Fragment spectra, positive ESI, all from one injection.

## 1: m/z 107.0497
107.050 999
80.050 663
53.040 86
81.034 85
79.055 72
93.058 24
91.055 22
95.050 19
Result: Composition C7H7O+; not identified further. Retention time: 25.0 min.

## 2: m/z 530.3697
73.029 999 C3H5O2+
530.371 930 C28H52NO8+ (precursor)
89.060 386
121.065 384 C8H9O+
71.086 377 C5H11+
359.208 277 C18H31O7+ (C10H21NO lost)
485.352 219
85.102 192 C6H13+
133.086 154
165.091 125 C10H13O2+
57.071 123 C4H9+
247.206 105
486.353 100
291.233 58 C19H31O2+
91.055 46 C7H7+
147.081 45 C10H11O+
90.977 37
93.071 36
149.097 34
209.119 33
205.109 33
72.090 32
Result: Tentatively CCCCCCCCc1ccc(OCCOCCOCCOCCOCCOCCOCC=O)cc1 or a related isomer (C28H48O8, [M+NH4]+). Retention time: 24.8 min.

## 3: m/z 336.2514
336.252 999 C18H35NNaO3+ (precursor)
151.097 148
89.060 113
294.205 81 C15H29NNaO3+ (C3H6 lost)
319.285 42
121.102 26 C9H13+
95.086 23 C7H11+
57.071 20 C4H9+
71.086 20 C5H11+
67.055 19 C5H7+
133.102 19 C10H13+
330.250 19
224.745 18
295.209 18
81.071 18 C6H9+
Result: Ion formula probably C18H35NNaO3+. Retention time: 24.9 min.

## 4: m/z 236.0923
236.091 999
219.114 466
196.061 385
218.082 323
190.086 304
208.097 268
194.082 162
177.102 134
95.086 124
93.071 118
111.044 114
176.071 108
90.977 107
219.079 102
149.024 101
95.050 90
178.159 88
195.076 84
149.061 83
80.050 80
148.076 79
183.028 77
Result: Mass differences fit H2O to 218.082, CO to 208.097, C2H2O to 194.082, C2H4O2 to 176.071. Small ions: 149.024 C8H5O3+, 148.076 C9H10NO+, 111.044 C6H7O2+, 95.086 C7H11+, 95.050 C6H7O+, 93.071 C7H9+, 80.050 C5H6N+. No confident formula. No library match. Retention time: 24.8 min.

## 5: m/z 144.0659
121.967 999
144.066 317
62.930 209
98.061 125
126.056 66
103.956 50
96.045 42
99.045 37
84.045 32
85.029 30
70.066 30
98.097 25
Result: Composition C6H10NO3+; not identified further. Possibly formed in the source. Some main peaks are unassigned, so the spectrum may be mixed. Retention time: 24.8 min.

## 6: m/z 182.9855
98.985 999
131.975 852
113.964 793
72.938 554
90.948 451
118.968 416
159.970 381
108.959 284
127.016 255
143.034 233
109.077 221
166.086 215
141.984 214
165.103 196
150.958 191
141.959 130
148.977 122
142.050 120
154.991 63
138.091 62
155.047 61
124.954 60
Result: No confident formula. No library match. Retention time: 24.9 min.

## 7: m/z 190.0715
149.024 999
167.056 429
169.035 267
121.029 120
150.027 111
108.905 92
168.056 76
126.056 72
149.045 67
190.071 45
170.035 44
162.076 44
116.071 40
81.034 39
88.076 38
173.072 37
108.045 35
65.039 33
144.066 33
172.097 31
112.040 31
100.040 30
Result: Ion formula probably C7H12NO5+. This spectrum alone may not be enough to confirm it. Some main peaks are unassigned, so the spectrum may be mixed. Retention time: 25.0 min.

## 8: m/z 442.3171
73.029 999 C3H5O2+
271.154 883
121.065 581 C8H9O+
71.086 561 C5H11+
442.317 507 C24H44NO6+ (precursor)
90.978 369
85.102 299 C6H13+
299.150 294 C15H23O6+ (C9H21N lost)
89.061 272
57.071 246 C4H9+
165.092 209 C10H13O2+
272.159 132
397.299 77
133.086 75
226.952 55
93.071 55 C7H9+
306.896 54
147.082 44 C10H11O+
72.090 40
91.055 38
425.312 38
372.940 36
Result: Ion C24H44NO6+, likely [M+NH4]+ of C24H40O6; structure open. Retention time: 25.0 min.

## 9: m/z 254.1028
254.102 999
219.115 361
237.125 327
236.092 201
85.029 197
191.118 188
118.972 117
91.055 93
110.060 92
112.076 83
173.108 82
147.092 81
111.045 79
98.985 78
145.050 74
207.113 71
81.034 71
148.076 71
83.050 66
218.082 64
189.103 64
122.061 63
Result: Mass differences fit H2O to 236.092, 2 H2O to 218.082, C5H8O4 to 122.061. Small ions: 147.092 C9H11N2+, 145.050 C6H9O4+, 122.061 C7H8NO+, 112.076 C6H10NO+, 111.045 C6H7O2+, 110.060 C6H8NO+, 91.055 C7H7+, 85.029 C4H5O2+, 83.050 C5H7O+, 81.034 C5H5O+. No confident formula. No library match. Retention time: 24.8 min.

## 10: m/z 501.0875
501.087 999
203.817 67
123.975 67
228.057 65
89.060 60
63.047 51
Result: Ion formula probably C23H21F3KN2O3S+. Another ion of the same compound would help confirm this. Retention time: 25.0 min.

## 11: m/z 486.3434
73.029 999 C3H5O2+
486.344 814 C26H48NO7+ (precursor)
315.181 658 C16H27O6+ (C10H21NO lost)
121.065 552 C8H9O+
71.086 434 C5H11+
89.061 422
441.323 295 C25H45O6+ (CH3NO lost)
85.102 210 C6H13+
133.086 208
165.092 181 C10H13O2+
93.071 159 C7H9+
57.071 143 C4H9+
442.323 123
316.184 59
147.081 56 C10H11O+
291.233 49 C19H31O2+ (C7H17NO5 lost)
247.205 46
109.029 41 C6H5O2+
122.069 38
248.212 36
107.086 36
209.118 34
Result: Ion C26H48NO7+, likely [M+NH4]+ of C26H44O7; structure open. Retention time: 24.9 min.

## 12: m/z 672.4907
73.029 999 C3H5O2+
672.492 646 C33H70NO12+ (precursor)
89.060 615 C4H9O2+
133.087 212 C6H13O3+
487.273 109
177.112 107 C8H17O4+
459.279 99
87.045 49 C4H7O2+
488.275 35
522.722 25
452.369 25
232.064 25
155.195 23
221.141 22
107.071 22
632.860 21
57.071 20
Result: Ion C33H70NO12+, likely [M+NH4]+ of C33H66O12; structure open. Retention time: 25.0 min.

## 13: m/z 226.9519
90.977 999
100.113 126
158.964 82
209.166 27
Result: Reads as salt cluster ion (C3H3O6Na4+). Retention time: 24.8 min.

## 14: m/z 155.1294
155.129 999 C7H15N4+ (precursor)
112.088 435 C5H10N3+ (C2H5N lost)
114.092 399
85.077 291 C4H9N2+ (C3H6N2 lost)
58.066 189 C3H8N+ (C4H7N3 lost)
137.071 156
95.061 138 C5H7N2+ (C2H8N2 lost)
109.076 120 C6H9N2+ (CH6N2 lost)
138.055 118
110.061 112
98.985 100
114.962 68
138.092 67
82.066 60 C5H8N+ (C2H7N3 lost)
73.077 51 C3H9N2+ (C4H6N2 lost)
114.055 49
115.095 48
84.081 47 C5H10N+ (C2H5N3 lost)
96.045 45
111.044 26
72.938 26
128.107 26
Result: Ion C7H15N4+, likely [M+H]+ of C7H14N4; structure open. Retention time: 25.0 min.

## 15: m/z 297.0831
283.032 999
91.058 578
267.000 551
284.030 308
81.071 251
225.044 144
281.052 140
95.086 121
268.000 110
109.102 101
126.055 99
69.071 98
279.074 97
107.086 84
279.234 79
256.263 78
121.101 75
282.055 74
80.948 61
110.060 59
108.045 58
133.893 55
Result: Reads as iron adduct ion (FeC10H25O4S+). Retention time: 25.0 min.

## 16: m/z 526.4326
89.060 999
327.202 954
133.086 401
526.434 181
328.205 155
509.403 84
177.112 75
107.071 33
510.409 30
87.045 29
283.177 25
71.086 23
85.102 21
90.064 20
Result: Ion C27H60NO8+, likely [M+NH4]+ of C27H56O8; structure open. Retention time: 24.8 min.
Candidates for C27H56O8 [M+NH4]+, with the chance of each: CCCCCCCCCCCCCOCCOCCOCCOCCOCCOCCOCCO, p=12%; CCCCCCCCCCCC(C)OCCOCCOCCOCCOCCOCCOCCO (in silico), p=6%; none of these, p=82%

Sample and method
Species: Cyrtopodium glutiniferum
Mass spectrometer: Q Exactive Plus
Preparation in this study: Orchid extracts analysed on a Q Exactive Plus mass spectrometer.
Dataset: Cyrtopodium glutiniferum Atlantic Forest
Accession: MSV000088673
